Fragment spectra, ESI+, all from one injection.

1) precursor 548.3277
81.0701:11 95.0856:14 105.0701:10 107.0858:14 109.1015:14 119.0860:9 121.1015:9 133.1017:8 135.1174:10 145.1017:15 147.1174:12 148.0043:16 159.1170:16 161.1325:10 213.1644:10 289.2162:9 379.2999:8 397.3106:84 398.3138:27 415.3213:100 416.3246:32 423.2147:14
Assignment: Likely formula C27H46O8S ([M+NH4]+, ion C27H50NO8S+). It comes off at 270 s.

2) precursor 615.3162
146.0580:12[C7H9NNaO+] 188.0688:5[C9H11NNaO2+] 190.0844:4[C9H13NNaO2+] 202.0846:89[C10H13NNaO2+] 203.0880:7 313.1526:100 314.1559:15 315.1688:8[C16H24N2NaO3+] 325.1525:35 326.1559:5 615.3159:6[C33H44N4NaO6+ precursor]
Assignment: [M+Na]+ of C33H44N4O6, probably Urobilinogen, CCC1=C(C)C(Cc2[nH]c(Cc3[nH]c(CC4NC(=O)C(C)=C4CC)c(C)c3CCC(=O)O)c(CCC(=O)O)c2C)NC1=O. Class: Tetrapyrroles and derivatives. It comes off at 264 s.
Possible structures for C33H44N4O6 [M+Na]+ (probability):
Urobilinogen, CCC1=C(C)C(Cc2[nH]c(Cc3[nH]c(CC4NC(=O)C(C)=C4CC)c(C)c3CCC(=O)O)c(CCC(=O)O)c2C)NC1=O 0.73
CCC1=C(C)C(Cc2[nH]c(Cc3[nH]c(CC4NC(=O)C(CC)=C4C)c(C)c3CCC(=O)O)c(CCC(=O)O)c2C)NC1=O 0.08
other 0.19

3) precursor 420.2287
130.0656:35[C9H8N+] 166.0866:65[C9H12NO2+] 167.0899:7 180.1023:20[C10H14NO2+] 291.1706:11[C16H23N2O3+] 295.1444:100[C18H19N2O2+] 296.1478:21 303.1706:6[C17H23N2O3+]
Assignment: Best ion formula, uncertain: C25H30N3O3+. It comes off at 248 s.

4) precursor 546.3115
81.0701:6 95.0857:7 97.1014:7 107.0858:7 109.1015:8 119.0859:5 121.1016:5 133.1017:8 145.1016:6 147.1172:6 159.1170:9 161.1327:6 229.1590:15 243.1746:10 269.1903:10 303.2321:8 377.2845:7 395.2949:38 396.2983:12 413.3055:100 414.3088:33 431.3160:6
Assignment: Best ion formula, uncertain: C27H48NO8S+. It comes off at 249 s.

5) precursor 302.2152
61.0111:7[C2H5S+] 67.0546:7[C5H7+] 69.0703:12[C5H9+] 81.0701:17[C6H9+] 83.0858:10[C6H11+] 95.0857:19[C7H11+] 97.1014:8[C7H13+] 107.0858:7[C8H11+] 109.1015:18[C8H13+] 121.1015:6[C9H13+] 123.1172:8[C9H15+] 124.0762:24[C7H10NO+] 133.1017:8[C10H13+] 147.1174:6[C11H15+] 165.1642:32[C12H21+] 180.1024:100 181.1059:6 189.1644:13[C14H21+] 191.1801:9[C14H23+] 209.1905:8[C14H25O+ (loss of C2H7NOS)] 285.1884:17[C16H29O2S+ (loss of NH3)] 287.2043:9
Assignment: Best ion formula, uncertain: C16H32NO2S+. This scan alone may not settle the call. It comes off at 265 s.

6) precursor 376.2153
67.0546:11[C5H7+] 69.0703:5[C5H9+] 81.0701:19[C6H9+] 83.0857:7[C6H11+] 95.0856:16[C7H11+] 97.1013:4[C7H13+] 107.0858:5[C8H11+] 109.1015:18[C8H13+] 121.1016:10[C9H13+] 123.1172:10[C9H15+] 126.0224:41[C2H8NO3S+] 135.1173:7[C10H15+] 149.1328:4[C11H17+] 211.1123:8[C15H15O+] 249.1641:4 251.2009:100[C16H27O2+] 252.2041:19 267.1746:38 313.1800:7 315.1779:7 361.1836:11 376.2155:12[C18H34NO5S+ precursor]
Assignment: A weak lead: FA 16:2;O amide of taurine, C18H33NO5S, [M+H]+. It comes off at 253 s.

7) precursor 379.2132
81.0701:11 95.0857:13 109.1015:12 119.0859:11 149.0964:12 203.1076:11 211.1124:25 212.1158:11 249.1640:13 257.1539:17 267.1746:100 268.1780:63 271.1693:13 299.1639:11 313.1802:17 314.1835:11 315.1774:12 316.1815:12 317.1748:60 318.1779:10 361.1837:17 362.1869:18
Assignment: Best ion formula, uncertain: C21H32NO3S+. The selected precursor is its M+1 isotope peak. It comes off at 255 s.

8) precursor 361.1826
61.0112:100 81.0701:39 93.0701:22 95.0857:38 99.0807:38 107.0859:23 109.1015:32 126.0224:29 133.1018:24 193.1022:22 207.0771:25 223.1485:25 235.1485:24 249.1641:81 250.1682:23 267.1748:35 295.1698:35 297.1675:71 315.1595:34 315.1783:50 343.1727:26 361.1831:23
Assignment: Losses from the precursor: H2O to 343.1727, CH2O2 to 315.1783, CH2O2 + H2O to 297.1675. Low-mass fragments fit 133.1018 C10H13+, 109.1015 C8H13+, 107.0859 C8H11+, 99.0807 C6H11O+, 95.0857 C7H11+, 93.0701 C7H9+, 81.0701 C6H9+. Formula candidates: C21H29O3S+, score 0.18. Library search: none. It comes off at 245 s.

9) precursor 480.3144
75.0266:100[C3H7S+] 92.0529:30[C3H10NS+] 95.0856:5[C7H11+] 126.0224:10[C2H8NO3S+] 147.1172:4[C11H15+] 159.1170:4[C12H15+] 161.1326:4[C12H17+] 199.1489:5[C15H19+] 209.1331:6[C16H17+] 227.1433:6[C16H19O+] 317.2267:7[C24H29+] 335.2372:15[C24H31O+] 353.2478:8[C24H33O2+] 426.2830:6[C27H40NOS+ (loss of 3 H2O)] 444.2935:10[C27H42NO2S+ (loss of 2 H2O)] 446.3100:5 462.3040:11[C27H44NO3S+ (loss of H2O)] 480.3144:11[C27H46NO4S+ precursor]
Assignment: [M+H]+ of C27H45NO4S; a weak lead is CSCCNC(=O)CCC(C)C1CCC2C3C(=O)CC4CC(O)CCC4(C)C3CC(O)C12C or something close to it. Class: Steroids and steroid derivatives. It comes off at 247 s.
Possible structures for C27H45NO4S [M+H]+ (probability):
CSCCNC(=O)CCC(C)C1CCC2C3C(=O)CC4CC(O)CCC4(C)C3CC(O)C12C 0.32
other 0.68

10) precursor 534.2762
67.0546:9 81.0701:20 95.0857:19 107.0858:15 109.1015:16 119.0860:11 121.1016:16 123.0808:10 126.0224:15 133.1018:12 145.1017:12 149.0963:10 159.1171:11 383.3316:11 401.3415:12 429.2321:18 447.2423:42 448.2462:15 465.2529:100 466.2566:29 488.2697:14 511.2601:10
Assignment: Low-mass fragments fit 159.1171 C12H15+, 149.0963 C10H13O+, 145.1017 C11H13+, 133.1018 C10H13+, 123.0808 C8H11O+, 121.1016 C9H13+, 119.0860 C9H11+, 109.1015 C8H13+, 107.0858 C8H11+, 95.0857 C7H11+, 81.0701 C6H9+, 67.0546 C5H7+. No formula scored well. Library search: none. It comes off at 247 s.

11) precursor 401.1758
67.0546:7[C5H7+] 69.0702:8[C5H9+] 81.0701:16[C6H9+] 93.0702:7[C7H9+] 95.0857:18[C7H11+] 107.0858:11[C8H11+] 109.1016:12[C8H13+] 119.0858:7[C9H11+] 121.1016:12[C9H13+] 123.1172:12[C9H15+] 126.0223:7 133.1017:8[C10H13+] 147.1172:7[C11H15+] 211.1124:12 267.1747:51[C19H23O+] 268.1784:7 313.1802:9[C20H25O3+ (loss of CH5NaOS)] 315.1779:11[C20H27OS+ (loss of CH3NaO3)] 361.1837:17[C21H29O3S+ (loss of HNaO)] 383.1656:99[C21H28NaO3S+ (loss of H2O)] 384.1691:25 401.1762:100[C21H30NaO4S+ precursor]
Assignment: Likely formula C21H30O4S ([M+Na]+, ion C21H30NaO4S+). This ion alone may not settle the call. It comes off at 254 s.

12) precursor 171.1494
55.0548:7[C4H7+] 72.0447:56[C3H6NO+ (loss of C6H13N)] 72.9374:8 74.0240:6 83.0857:15[C6H11+ (loss of C3H8N2O)] 84.0446:28[C4H6NO+ (loss of C5H13N)] 86.0966:88[C5H12N+ (loss of C4H7NO)] 88.9527:13 89.0711:79[C3H9N2O+ (loss of C6H10)] 89.9400:10 107.9507:8 109.1015:10[C8H13+ (loss of CH6N2O)] 122.0196:13 125.9615:13 130.0504:32 130.0868:10 130.9669:32 132.1024:24 148.9774:55 149.9407:7 150.0145:26 171.1495:100[C9H19N2O+ precursor]
Assignment: Likely formula C9H18N2O ([M+H]+, ion C9H19N2O+). This scan alone may not settle the call. It comes off at 257 s.

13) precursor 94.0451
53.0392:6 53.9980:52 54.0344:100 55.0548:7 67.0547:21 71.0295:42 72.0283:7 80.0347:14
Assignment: No formula scored well. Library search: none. It comes off at 262 s.

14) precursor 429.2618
81.0701:19[C6H9+] 93.0701:13[C7H9+] 95.0857:27[C7H11+] 105.0701:13[C8H9+] 107.0858:19[C8H11+] 109.1015:17[C8H13+] 119.0860:16[C9H11+] 121.1016:20[C9H13+] 133.1017:18[C10H13+] 135.1174:18[C10H15+] 145.1016:19[C11H13+] 147.1173:26[C11H15+] 159.1171:22[C12H15+] 161.1327:17[C12H17+] 189.1280:14[C13H17O+] 294.2433:14 335.2373:40[C24H31O+ (loss of H7NaO4)] 343.2636:13[C23H35O2+ (loss of CH3NaO3)] 353.2479:62[C24H33O2+ (loss of H5NaO3)] 371.2587:26[C24H35O3+ (loss of H3NaO2)] 389.2689:27[C24H37O4+ (loss of HNaO)] 429.2617:100[C24H38NaO5+ precursor]
Assignment: [M+Na]+ of C24H38O5; a weak lead is CC(CCC(=O)O)C1CCC2C3C(=O)C(O)C4CC(O)CCC4(C)C3CCC12C or something close to it. Class: Steroids and steroid derivatives. It comes off at 248 s.

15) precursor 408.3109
81.0701:13[C6H9+] 93.0700:10[C7H9+] 95.0856:19[C7H11+] 107.0858:21[C8H11+] 109.1015:11[C8H13+] 121.1016:19[C9H13+] 133.1017:11[C10H13+] 145.1016:10[C11H13+] 147.1173:19[C11H15+] 159.1170:12[C12H15+] 161.1326:12[C12H17+] 201.1646:10[C15H21+] 215.1797:49[C16H23+] 309.2581:25[C23H33+ (loss of CH9NO4)] 327.2686:100[C23H35O+ (loss of CH7NO3)] 328.2719:26 337.2530:16[C24H33O+ (loss of H9NO3)] 355.2637:63[C24H35O2+ (loss of 2 H2O + NH3)] 356.2669:17 373.2741:93[C24H37O3+ (loss of H2O + NH3)] 374.2774:28 391.2847:13[C24H39O4+ (loss of NH3)]
Assignment: Likely 12-Ketolithocholic acid, CC(CCC(=O)O)C1CCC2C3CCC4CC(O)CCC4(C)C3CC(=O)C12C or a close isomer (C24H38O4, [M+NH4]+). Class: Steroids and steroid derivatives. It comes off at 264 s.
Possible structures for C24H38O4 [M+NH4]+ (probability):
12-Ketolithocholic acid, CC(CCC(=O)O)C1CCC2C3CCC4CC(O)CCC4(C)C3CC(=O)C12C 0.28
3a,7k-chenodeoxy-cholic-acid, CC(CCC(=O)O)C1CCC2C3C(=O)CC4CC(O)CCC4(C)C3CCC12C 0.13
3beta-Hydroxy-11-oxo-5beta-cholan-24-oic Acid, CC(CCC(=O)O)C1CCC2C3CCC4CC(O)CCC4(C)C3C(=O)CC12C 0.05
7beta-Hydroxy-12-oxo-5beta-cholan-24-oic Acid, CC(CCC(=O)O)C1CCC2C3C(O)CC4CCCCC4(C)C3CC(=O)C12C 0.04
CC(CCC(=O)O)C1CCC2C3CC(=O)C4CC(O)CCC4(C)C3CCC12C 0.04
other 0.46

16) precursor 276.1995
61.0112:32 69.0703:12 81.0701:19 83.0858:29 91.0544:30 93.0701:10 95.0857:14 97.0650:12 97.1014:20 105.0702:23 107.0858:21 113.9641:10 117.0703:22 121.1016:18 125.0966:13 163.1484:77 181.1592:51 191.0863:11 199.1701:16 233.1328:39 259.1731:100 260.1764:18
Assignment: Losses from the precursor: NH3 to 259.1731. Formula candidates: C14H30NO2S+, score 0.86. The first would be C14H29NO2S as [M+H]+. Under C14H30NO2S+: peaks explained: 259.1731 C14H27O2S+, 199.1701 C12H23O2+, 181.1592 C12H21O+, 163.1484 C12H19+, 125.0966 C8H13O+, 121.1016 C9H13+, 117.0703 C9H9+, 107.0858 C8H11+, 105.0702 C8H9+, 97.1014 C7H13+, 97.0650 C6H9O+, 95.0857 C7H11+, 93.0701 C7H9+, 91.0544 C7H7+, 83.0858 C6H11+, 81.0701 C6H9+, 69.0703 C5H9+, 61.0112 C2H5S+. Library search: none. It comes off at 250 s.

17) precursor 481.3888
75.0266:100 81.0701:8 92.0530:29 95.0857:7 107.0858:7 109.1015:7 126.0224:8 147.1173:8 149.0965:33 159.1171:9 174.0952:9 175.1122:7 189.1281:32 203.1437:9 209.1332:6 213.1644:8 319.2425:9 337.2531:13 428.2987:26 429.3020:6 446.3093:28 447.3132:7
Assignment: Low-mass fragments fit 159.1171 C12H15+, 149.0965 C10H13O+, 147.1173 C11H15+, 109.1015 C8H13+, 107.0858 C8H11+, 95.0857 C7H11+, 81.0701 C6H9+. No formula scored well. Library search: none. It comes off at 261 s.

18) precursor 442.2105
59.0497:6[C3H7O+] 81.0701:8[C6H9+] 93.0700:7[C7H9+] 95.0857:11[C7H11+] 107.0858:7[C8H11+] 109.1015:10[C8H13+] 121.1017:7[C9H13+] 130.0658:9[C9H8N+] 146.0582:9[C7H9NNaO+] 147.0661:6 149.0965:29[C10H13O+] 165.0914:6[C10H13O2+] 188.0689:22[C9H11NNaO2+] 189.0778:6 189.1282:11[C13H17O+] 202.0847:51[C10H13NNaO2+] 203.0883:6 313.1528:29[C16H22N2NaO3+] 317.1265:42[C18H18N2NaO2+] 318.1297:11 325.1526:22[C17H22N2NaO3+] 442.2108:100[C25H29N3NaO3+ precursor]
Assignment: Likely formula C25H29N3O3 ([M+Na]+, ion C25H29N3NaO3+). It comes off at 248 s.

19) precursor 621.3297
148.0762:27[C9H10NO+] 166.0866:7[C9H12NO2+] 180.1024:100[C10H14NO2+] 181.1058:10 182.1182:9[C10H16NO2+] 273.1599:8[C16H21N2O2+] 289.1550:41[C16H21N2O3+] 290.1586:6 291.1710:5[C16H23N2O3+] 299.1392:5[C17H19N2O3+] 301.1552:6[C17H21N2O3+] 305.1864:20[C17H25N2O3+] 331.1655:10[C18H23N2O4+]
Assignment: Best ion formula, uncertain: C34H45N4O7+. It comes off at 251 s.

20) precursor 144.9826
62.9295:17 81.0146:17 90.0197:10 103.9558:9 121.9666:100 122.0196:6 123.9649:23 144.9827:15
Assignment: Reads as inorganic or metal-containing ion. It comes off at 259 s.

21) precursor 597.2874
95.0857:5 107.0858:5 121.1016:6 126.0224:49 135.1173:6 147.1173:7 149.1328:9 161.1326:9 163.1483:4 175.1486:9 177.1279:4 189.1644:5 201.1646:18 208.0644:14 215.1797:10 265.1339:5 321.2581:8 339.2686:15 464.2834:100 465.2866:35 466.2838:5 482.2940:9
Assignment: Ion formula C26H49N2O9S2+; adduct and structure open. It comes off at 249 s.

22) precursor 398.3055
81.0701:32[C6H9+] 93.0700:12[C7H9+] 95.0856:26[C7H11+] 105.0701:11[C8H9+] 107.0857:19[C8H11+] 109.1015:21[C8H13+] 119.0859:12[C9H11+] 121.1016:19[C9H13+] 133.1017:16[C10H13+] 135.1173:24[C10H15+] 145.1016:12[C11H13+] 147.1172:20[C11H15+] 149.1328:17[C11H17+] 159.1170:15[C12H15+] 161.1326:18[C12H17+] 175.1486:12[C13H19+] 215.1797:35[C16H23+] 247.1696:17[C16H23O2+] 321.2581:10[C24H33+ (loss of C2H7NO2)] 339.2686:12[C24H35O+ (loss of C2H5NO)] 357.2792:100[C24H37O2+ (loss of C2H3N)] 358.2825:30
Assignment: Best ion formula, uncertain: C26H40NO2+. It comes off at 270 s.
Possible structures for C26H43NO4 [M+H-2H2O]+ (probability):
CC(=O)NC1CC2CC(O)CCC2(C)C2CCC3(C)C(C(C)CCC(=O)O)CCC3C12 0.10
CC(=O)NC1CCC2(C)C(C1)CC(O)C1C2CCC2(C)C(C(C)CCC(=O)O)CCC12 (in silico) 0.07
other 0.83

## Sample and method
Organism or sample type: Mus musculus
Instrument: Q-Exactive
Preparation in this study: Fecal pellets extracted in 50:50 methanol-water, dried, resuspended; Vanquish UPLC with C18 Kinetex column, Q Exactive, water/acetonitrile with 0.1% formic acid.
Material: feces
Title: assorted dataset
Accession: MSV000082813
